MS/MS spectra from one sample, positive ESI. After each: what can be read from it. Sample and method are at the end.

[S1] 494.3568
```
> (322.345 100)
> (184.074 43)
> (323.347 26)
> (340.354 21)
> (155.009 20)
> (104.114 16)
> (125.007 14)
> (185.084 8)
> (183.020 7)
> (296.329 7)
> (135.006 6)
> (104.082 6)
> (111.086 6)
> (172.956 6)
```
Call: Main product ions: 184.074 C5H15NO4P+, 183.020 C8H8O3P+. C25H53NO6P+; most likely C25H52NO6P as [M+H]+. No structure assigned. Retention time: 485 s.

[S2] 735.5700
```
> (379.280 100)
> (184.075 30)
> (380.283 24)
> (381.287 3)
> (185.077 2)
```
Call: Best ion formula, uncertain: C42H80NaO8+. This scan alone may not settle the call. Confidence 0.79. Retention time: 495 s.

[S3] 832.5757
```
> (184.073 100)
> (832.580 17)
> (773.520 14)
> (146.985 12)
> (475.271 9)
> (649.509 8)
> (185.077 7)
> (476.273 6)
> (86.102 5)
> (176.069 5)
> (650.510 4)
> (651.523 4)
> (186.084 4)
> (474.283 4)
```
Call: Peaks explained: 650.510 C35H73NO7P+, 184.073 C5H15NO4P+, 146.985 C4H4O4P+. Likely the lipid PC 40:7 (C48H82NO8P, [M+H]+). Confidence 0.76. Retention time: 500 s.

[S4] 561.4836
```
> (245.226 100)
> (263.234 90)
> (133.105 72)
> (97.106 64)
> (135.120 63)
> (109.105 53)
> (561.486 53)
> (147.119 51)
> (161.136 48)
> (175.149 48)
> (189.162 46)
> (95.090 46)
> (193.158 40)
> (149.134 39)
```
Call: The ion is C36H65O4+. This scan alone may not settle the call. Some main peaks are unassigned, so the spectrum may be mixed. Retention time: 501 s.

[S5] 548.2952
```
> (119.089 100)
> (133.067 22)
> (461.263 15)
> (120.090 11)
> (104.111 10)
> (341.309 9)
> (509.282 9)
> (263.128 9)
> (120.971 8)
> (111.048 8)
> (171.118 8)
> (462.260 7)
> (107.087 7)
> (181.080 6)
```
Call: Best ion formula, uncertain: C24H48NNaO9P+. This scan alone may not settle the call. Some main peaks are unassigned, so the spectrum may be mixed. Retention time: 506 s.

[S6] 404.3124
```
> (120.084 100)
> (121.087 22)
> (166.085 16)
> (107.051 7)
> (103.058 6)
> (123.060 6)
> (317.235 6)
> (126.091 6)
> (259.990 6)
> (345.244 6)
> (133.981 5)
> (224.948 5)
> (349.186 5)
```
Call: The ion is C25H42NO3+. This scan alone may not settle the call. Some main peaks are unassigned, so the spectrum may be mixed. Retention time: 517 s.

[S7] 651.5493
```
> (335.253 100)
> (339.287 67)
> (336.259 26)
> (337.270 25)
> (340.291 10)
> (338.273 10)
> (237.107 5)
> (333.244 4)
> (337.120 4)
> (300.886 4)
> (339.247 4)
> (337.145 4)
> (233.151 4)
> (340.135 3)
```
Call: The ion is C38H76NaO6+. This scan alone may not settle the call. Retention time: 519 s.

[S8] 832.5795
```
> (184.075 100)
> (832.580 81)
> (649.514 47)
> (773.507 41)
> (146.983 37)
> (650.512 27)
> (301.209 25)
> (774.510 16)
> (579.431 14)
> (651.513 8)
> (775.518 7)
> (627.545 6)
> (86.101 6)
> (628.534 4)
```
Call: Fragments: 773.507 C43H75NaO8P+, 184.075 C12H10NO+, 146.983 C2H5NaO4P+. Best ion formula, uncertain: C46H84NNaO8P+. Likely class: Glycerophospholipids. Confidence 0.61. Retention time: 524 s.

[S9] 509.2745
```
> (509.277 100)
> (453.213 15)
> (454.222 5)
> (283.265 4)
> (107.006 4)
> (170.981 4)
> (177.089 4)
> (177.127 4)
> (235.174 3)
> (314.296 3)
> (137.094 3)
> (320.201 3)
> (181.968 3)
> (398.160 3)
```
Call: Best ion formula, uncertain: C29H43NaO4P+. This ion alone may not settle the call. Retention time: 526 s.

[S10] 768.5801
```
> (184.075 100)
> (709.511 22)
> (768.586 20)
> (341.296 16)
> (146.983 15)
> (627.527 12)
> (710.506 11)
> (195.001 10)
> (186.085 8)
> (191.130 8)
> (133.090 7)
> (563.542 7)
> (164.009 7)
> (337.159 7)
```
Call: Mass differences fit C3H9N to 709.511. Best ion formula, uncertain: C44H83NO7P+. This scan alone may not settle the call. Confidence 0.68. Retention time: 526 s.

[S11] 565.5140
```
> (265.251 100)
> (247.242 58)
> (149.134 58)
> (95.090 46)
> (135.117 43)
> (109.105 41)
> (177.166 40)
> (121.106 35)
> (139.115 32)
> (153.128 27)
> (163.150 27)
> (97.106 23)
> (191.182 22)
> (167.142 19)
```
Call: The ion is C36H69O4+. This scan alone may not settle the call. Some main peaks are unassigned, so the spectrum may be mixed. Retention time: 531 s.

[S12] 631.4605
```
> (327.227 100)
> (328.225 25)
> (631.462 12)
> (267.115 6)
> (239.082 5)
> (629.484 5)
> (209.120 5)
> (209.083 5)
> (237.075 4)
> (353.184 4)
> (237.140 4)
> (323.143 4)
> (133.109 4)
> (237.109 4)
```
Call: Best ion formula, uncertain: C40H64NaO4+. This scan alone may not settle the call. Retention time: 532 s.

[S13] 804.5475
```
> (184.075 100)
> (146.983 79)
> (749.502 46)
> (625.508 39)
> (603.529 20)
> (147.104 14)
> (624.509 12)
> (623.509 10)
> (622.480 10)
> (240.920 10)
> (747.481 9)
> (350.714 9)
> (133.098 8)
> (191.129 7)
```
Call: Peaks explained: 191.129 C9H19O4+, 184.075 C12H10NO+, 146.983 C4H4O4P+. Likely the lipid PC 38:7 (C46H78NO8P, [M+H]+). Confidence 0.76. Retention time: 533 s.

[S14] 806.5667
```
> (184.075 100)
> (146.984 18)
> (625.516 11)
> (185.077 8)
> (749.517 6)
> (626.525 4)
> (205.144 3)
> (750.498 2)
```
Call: Fragments: 184.075 C12H10NO+, 146.984 C4H4O4P+. C46H81NO8P+; most likely C46H80NO8P as [M+H]+. No structure assigned. Likely class: Glycerophospholipids. Confidence 0.87. Retention time: 542 s.

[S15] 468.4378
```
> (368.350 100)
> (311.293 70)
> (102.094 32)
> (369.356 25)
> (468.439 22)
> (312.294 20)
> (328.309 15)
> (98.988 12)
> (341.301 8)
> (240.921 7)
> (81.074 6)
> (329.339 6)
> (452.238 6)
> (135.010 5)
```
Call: Best ion formula, uncertain: C29H58NO3+. This scan alone may not settle the call. Confidence 0.89. Retention time: 547 s.

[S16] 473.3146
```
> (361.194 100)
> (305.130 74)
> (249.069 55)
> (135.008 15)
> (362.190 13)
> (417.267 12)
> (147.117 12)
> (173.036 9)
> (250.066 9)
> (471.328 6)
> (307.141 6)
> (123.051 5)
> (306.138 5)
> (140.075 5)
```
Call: C29H46O3P+; most likely C29H45O3P as [M+H]+. No structure assigned. This scan alone may not settle the call. Confidence 0.86. Retention time: 574 s.
Ranked candidates for C29H45O3P [M+H]+: CC(C)(C)c1ccc(OP(C)(=O)Oc2ccc(C(C)(C)C)cc2C(C)(C)C)c(C(C)(C)C)c1 (20%) | bis(2,4-ditert-butylphenyl) methyl phosphite, COP(Oc1ccc(C(C)(C)C)cc1C(C)(C)C)Oc1ccc(C(C)(C)C)cc1C(C)(C)C (11%) | Cc1cc(C(C)(C)C)c(OP(O)Oc2ccc(C(C)(C)C)cc2C(C)(C)C)c(C(C)(C)C)c1 (9%) | not listed (60%)

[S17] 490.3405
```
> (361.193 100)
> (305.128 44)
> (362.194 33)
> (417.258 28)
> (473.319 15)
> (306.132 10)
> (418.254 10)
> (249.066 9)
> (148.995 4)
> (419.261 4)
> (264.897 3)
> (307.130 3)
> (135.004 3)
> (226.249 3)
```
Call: Mass differences fit NH3 to 473.319. Best ion formula, uncertain: C29H49NO3P+. This scan alone may not settle the call. Confidence 0.76. Retention time: 574 s.
Ranked candidates for C29H45O3P [M+NH4]+: bis(2,4-ditert-butylphenyl) methyl phosphite, COP(Oc1ccc(C(C)(C)C)cc1C(C)(C)C)Oc1ccc(C(C)(C)C)cc1C(C)(C)C (29%) | CC(C)(C)c1ccc(OP(C)(=O)Oc2ccc(C(C)(C)C)cc2C(C)(C)C)c(C(C)(C)C)c1 (8%) | not listed (63%)

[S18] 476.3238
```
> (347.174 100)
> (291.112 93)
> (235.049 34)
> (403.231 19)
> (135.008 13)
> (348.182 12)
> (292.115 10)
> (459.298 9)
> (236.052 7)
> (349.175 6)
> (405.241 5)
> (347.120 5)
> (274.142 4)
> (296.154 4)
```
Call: C30H42N3O2+; most likely C30H41N3O2 as [M+H]+. No structure assigned. This scan alone may not settle the call. Confidence 0.72. Retention time: 579 s.
Ranked candidates for C30H38N2O2 [M+NH4]+: Elacestrant, CCNCCc1ccc(CN(CC)c2cc(OC)ccc2C2CCc3cc(O)ccc3C2)cc1 (12%) | not listed (88%)

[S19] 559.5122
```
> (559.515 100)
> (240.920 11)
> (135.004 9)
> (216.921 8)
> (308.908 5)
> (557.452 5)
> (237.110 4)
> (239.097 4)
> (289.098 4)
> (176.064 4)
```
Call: Best ion formula, uncertain: C34H68N2NaO2+. This ion alone may not settle the call. Retention time: 600 s.

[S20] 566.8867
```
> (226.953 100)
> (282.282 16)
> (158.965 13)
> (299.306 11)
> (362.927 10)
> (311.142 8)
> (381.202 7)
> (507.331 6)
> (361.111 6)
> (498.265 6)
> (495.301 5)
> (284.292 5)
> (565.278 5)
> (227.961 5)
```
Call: Reads as salt cluster ion (C8O8F12Na5+). This scan alone may not settle the call. Confidence 0.79. Retention time: 621 s.

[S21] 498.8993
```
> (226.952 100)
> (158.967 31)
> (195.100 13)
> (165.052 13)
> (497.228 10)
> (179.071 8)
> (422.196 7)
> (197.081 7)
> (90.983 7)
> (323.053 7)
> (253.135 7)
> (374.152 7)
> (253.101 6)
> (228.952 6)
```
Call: Reads as salt cluster ion (C7H3O10F6Na6+). This scan alone may not settle the call. Confidence 0.79. Retention time: 656 s.

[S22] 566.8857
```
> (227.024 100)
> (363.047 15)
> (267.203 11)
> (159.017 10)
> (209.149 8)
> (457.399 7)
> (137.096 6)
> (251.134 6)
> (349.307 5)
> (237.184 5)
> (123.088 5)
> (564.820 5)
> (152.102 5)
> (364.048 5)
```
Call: Likely inorganic or metal-containing ion. This scan alone may not settle the call. Confidence 0.61. Retention time: 680 s.

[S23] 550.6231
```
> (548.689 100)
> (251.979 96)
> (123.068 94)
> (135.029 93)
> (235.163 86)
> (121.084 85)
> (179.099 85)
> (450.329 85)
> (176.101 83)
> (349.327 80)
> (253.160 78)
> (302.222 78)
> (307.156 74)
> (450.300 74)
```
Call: Best ion formula, uncertain: C38H80N+. This scan alone may not settle the call. Retention time: 707 s.

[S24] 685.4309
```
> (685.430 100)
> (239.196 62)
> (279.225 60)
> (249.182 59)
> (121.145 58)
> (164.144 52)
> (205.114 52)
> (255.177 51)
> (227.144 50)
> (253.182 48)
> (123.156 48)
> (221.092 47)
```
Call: Best ion formula, uncertain: C42H63NaO4P+. This ion alone may not settle the call. Retention time: 714 s.

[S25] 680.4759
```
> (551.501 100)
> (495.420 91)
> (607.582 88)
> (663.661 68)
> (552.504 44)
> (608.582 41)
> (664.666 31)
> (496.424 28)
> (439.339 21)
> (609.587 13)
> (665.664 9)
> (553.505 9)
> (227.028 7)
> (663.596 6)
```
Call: Best ion formula, uncertain: C42H67NO4P+. This scan alone may not settle the call. Some main peaks are unassigned, so the spectrum may be mixed. Retention time: 720 s.

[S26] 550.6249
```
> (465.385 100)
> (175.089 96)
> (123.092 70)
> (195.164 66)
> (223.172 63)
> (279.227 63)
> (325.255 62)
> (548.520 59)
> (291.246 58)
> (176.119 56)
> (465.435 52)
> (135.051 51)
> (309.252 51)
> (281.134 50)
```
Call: Best ion formula, uncertain: C38H80N+. Retention time: 738 s.

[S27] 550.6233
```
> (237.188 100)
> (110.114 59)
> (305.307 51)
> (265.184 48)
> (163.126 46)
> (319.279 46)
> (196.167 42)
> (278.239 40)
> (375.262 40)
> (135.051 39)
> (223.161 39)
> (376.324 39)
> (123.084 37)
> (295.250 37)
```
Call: Best ion formula, uncertain: C38H80N+. This scan alone may not settle the call. Retention time: 771 s.

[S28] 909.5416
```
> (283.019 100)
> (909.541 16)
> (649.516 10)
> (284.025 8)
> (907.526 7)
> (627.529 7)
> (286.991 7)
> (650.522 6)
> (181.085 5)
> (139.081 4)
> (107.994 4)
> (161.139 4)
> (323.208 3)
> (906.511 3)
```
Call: Peaks explained: 283.019 C6H13NaO9P+, 181.085 C10H13O3+. Tentatively the lipid PI 38:4 (C47H83O13P, [M+Na]+). Confidence 0.52. Retention time: 791 s.

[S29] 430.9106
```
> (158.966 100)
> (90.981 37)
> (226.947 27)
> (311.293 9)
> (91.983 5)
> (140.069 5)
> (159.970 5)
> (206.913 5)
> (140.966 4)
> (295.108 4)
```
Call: Reads as salt cluster ion (C6H6O12Na7+). Confidence 0.84. Retention time: 796 s.

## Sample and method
Source: Mus musculus
Mass spectrometer: maXis 4G
Treatment: PLT bile acid gavage
Material: duodenum
Extract: methanol-water (7:3)
Project: Bile acids gavage experiment
Accession: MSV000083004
